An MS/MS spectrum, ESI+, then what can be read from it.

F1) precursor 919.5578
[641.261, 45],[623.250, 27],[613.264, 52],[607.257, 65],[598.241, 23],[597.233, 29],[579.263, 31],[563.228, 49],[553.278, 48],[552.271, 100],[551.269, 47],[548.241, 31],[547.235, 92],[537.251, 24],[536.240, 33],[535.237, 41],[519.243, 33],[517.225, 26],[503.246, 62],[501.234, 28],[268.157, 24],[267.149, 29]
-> No confident formula. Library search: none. Eluted at 9.4 min.

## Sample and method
Sample origin: Euphorbiaceae
Instrument: Q-Exactive Plus
Preparation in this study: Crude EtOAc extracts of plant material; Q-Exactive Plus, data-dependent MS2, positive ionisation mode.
Setting: New Caledonia
Extract: ethyl acetate
Method: Q-Exactive Plus, ddMS2, positive mode
Material: plant crude extract
Data set: New Caledonian Euphorbiaceae part1
Keywords: euphorbiaceae, new-caledonia
Accession: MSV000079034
